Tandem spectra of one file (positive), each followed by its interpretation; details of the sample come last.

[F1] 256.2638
intense (above 25% of base peak):
256.2631 [C16H34NO+ precursor]
moderate (5-25%):
102.0914 [C5H12NO+], 88.0749 [C4H10NO+]
faint (below 5%):
116.1038, 74.0616
Annotation: Tentatively Palmitamide, CCCCCCCCCCCCCCCC(N)=O or a related isomer (C16H33NO, [M+H]+). (p = 0.52). Elutes at 8.4 min.
Structure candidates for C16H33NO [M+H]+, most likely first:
- Palmitamide, CCCCCCCCCCCCCCCC(N)=O 0.34
- none of these 0.66

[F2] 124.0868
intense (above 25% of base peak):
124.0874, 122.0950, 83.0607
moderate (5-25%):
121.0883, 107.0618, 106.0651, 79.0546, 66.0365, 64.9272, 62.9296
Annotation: Ion formula C6H10N3+; adduct and structure open. Elutes at 13.2 min.

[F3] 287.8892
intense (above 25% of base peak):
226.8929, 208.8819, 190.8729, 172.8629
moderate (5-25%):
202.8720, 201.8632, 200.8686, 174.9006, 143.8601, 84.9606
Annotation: Reads as inorganic or metal-containing ion. (p = 0.80). Elutes at 13.4 min.

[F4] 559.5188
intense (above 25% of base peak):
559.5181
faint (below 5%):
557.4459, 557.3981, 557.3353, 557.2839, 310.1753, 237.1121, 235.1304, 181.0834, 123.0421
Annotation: Reads as inorganic or metal-containing ion. A better scan would help confirm this. (p = 0.78). Elutes at 12.4 min.

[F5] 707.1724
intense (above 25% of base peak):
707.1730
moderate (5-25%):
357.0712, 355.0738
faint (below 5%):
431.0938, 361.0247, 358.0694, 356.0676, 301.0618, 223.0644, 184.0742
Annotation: Reads as siloxane background ion. A better scan would help confirm this. (p = 0.86). Elutes at 10.1 min.

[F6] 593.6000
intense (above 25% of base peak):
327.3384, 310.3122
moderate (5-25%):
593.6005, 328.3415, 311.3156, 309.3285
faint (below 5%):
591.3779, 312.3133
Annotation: Ion formula C38H77N2O2+; adduct and structure open. A better scan would help confirm this. Elutes at 11.8 min.

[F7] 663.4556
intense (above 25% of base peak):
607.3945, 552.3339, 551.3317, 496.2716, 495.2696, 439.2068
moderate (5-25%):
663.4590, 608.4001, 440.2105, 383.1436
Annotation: Best ion formula, uncertain: C42H64O4P+. This ion alone may not settle the call. Elutes at 11.9 min.

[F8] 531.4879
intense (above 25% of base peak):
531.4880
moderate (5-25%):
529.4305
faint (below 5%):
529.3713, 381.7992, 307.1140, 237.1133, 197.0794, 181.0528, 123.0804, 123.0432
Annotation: Best ion formula, uncertain: C32H64N2NaO2+. This ion alone may not settle the call. Elutes at 11.2 min.

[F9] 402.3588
intense (above 25% of base peak):
283.2631 [C18H35O2+]
moderate (5-25%):
402.3555 [C23H48NO4+ precursor], 284.2687, 115.9587
faint (below 5%):
311.2932, 307.2584, 133.9706
Annotation: Ion formula C23H48NO4+; adduct and structure open. A better scan would help confirm this. (p = 0.90). Elutes at 7.5 min.

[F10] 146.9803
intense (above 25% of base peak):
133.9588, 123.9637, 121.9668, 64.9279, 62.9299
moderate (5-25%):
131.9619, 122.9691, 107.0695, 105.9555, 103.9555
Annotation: Reads as inorganic or metal-containing ion. (p = 0.80). Elutes at 12.7 min.

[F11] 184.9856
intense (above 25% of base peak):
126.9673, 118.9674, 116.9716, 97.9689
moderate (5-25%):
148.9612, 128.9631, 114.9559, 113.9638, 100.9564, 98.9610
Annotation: Reads as inorganic or metal-containing ion. (p = 0.80). Elutes at 13.2 min.

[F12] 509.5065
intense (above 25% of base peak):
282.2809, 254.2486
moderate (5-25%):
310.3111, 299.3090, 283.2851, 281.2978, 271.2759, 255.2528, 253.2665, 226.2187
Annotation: Best ion formula, uncertain: C32H65N2O2+. A better scan would help confirm this. Elutes at 11.2 min.

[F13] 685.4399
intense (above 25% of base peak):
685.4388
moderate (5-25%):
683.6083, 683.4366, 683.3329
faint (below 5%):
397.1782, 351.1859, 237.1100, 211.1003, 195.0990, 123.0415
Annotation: Best ion formula, uncertain: C42H63NaO4P+. This ion alone may not settle the call. Elutes at 11.8 min.

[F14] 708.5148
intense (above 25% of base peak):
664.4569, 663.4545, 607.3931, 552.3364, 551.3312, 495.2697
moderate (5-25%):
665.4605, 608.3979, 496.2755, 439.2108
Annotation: Precursor loses C2H7N to 663.4545. Formula candidates: C51H66NO+ (score 0.28, explains 69%). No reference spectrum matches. Elutes at 11.9 min.

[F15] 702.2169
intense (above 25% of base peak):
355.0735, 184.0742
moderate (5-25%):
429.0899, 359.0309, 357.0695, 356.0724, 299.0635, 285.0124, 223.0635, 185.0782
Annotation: Reads as siloxane background ion. (p = 0.95). Elutes at 10.1 min.

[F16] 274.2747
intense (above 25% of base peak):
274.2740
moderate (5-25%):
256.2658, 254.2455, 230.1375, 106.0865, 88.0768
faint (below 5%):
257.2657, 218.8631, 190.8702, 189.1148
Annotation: Best ion formula, uncertain: C16H36NO2+. Elutes at 13.2 min.

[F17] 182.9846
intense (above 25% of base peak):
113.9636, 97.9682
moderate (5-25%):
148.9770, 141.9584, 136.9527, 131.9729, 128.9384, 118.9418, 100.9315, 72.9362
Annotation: Reads as inorganic or metal-containing ion. (p = 0.80). Elutes at 13.9 min.

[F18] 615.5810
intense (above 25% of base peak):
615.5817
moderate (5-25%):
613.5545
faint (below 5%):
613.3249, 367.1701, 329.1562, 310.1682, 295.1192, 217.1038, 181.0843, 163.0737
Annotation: Best ion formula, uncertain: C38H76N2NaO2+. This ion alone may not settle the call. Elutes at 11.7 min.

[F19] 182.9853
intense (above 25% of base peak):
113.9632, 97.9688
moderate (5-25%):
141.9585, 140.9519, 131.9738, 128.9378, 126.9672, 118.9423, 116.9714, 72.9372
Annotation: Reads as inorganic or metal-containing ion. (p = 0.80). Elutes at 13.4 min.

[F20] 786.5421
intense (above 25% of base peak):
786.5408 [C46H77NO7P+ precursor], 184.0741 [C5H15NO4P+]
moderate (5-25%):
606.5634, 605.5540 [C42H71NO+•], 604.5427, 603.5352 [C39H71O4+], 284.8165, 237.1197, 185.0764
faint (below 5%):
285.8139
Annotation: C46H77NO7P+; most likely C46H76NO7P as [M+H]+. No structure assigned. A better scan would help confirm this. (p = 0.71). Elutes at 10.2 min.

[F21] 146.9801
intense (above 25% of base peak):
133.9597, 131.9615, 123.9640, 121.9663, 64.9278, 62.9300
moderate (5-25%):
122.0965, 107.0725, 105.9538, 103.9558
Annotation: Reads as inorganic or metal-containing ion. (p = 0.80). Elutes at 13.1 min.

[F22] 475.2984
intense (above 25% of base peak):
363.1709 [C20H28O4P+], 307.1105 [C16H20O4P+], 251.0477 [C12H12O4P+]
moderate (5-25%):
473.3497, 365.1733, 364.1751, 309.1148, 308.1138, 252.0490
Annotation: C28H44O4P+; most likely C28H43O4P as [M+H]+. No structure assigned. Class: Organic phosphoric acids and derivatives. (p = 0.89). Elutes at 8.4 min.
Structure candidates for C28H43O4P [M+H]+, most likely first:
- bis(2,4-ditert-butylphenyl) hydrogen phosphate, CC(C)(C)c1ccc(OP(=O)(O)Oc2ccc(C(C)(C)C)cc2C(C)(C)C)c(C(C)(C)C)c1 0.30
- bis(2,6-ditert-butylphenyl) hydrogen phosphate, CC(C)(C)c1cccc(C(C)(C)C)c1OP(=O)(O)Oc1c(C(C)(C)C)cccc1C(C)(C)C 0.07
- CC(C)(C)CC(C)(C)c1ccc(OP(=O)(O)Oc2ccc(C(C)(C)CC(C)(C)C)cc2)cc1 0.04
- bis(3,5-ditert-butylphenyl) hydrogen phosphate, CC(C)(C)c1cc(OP(=O)(O)Oc2cc(C(C)(C)C)cc(C(C)(C)C)c2)cc(C(C)(C)C)c1 0.03
- none of these 0.56

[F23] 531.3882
intense (above 25% of base peak):
531.3875 [C27H56NaO8+ precursor]
faint (below 5%):
283.2610, 107.0854 [C8H11+]
Annotation: C27H56NaO8+; most likely C27H56O8 as [M+Na]+. No structure assigned. This ion alone may not settle the call. (p = 0.72). Elutes at 8.3 min.

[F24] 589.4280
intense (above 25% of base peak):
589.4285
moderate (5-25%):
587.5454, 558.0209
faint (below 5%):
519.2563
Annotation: Best ion formula, uncertain: C30H62NaO9+. This ion alone may not settle the call. Elutes at 8.6 min.

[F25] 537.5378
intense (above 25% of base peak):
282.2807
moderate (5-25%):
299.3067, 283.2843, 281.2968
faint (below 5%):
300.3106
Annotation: Best ion formula, uncertain: C34H69N2O2+. A better scan would help confirm this. Elutes at 12.0 min.

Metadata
Source given for the study: food metagenome
Instrument: maXis
Extract: ethanol
Method: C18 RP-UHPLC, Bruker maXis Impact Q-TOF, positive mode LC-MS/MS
Material: food and beverage
Study: Global Foodomics dataset 3500
Accession: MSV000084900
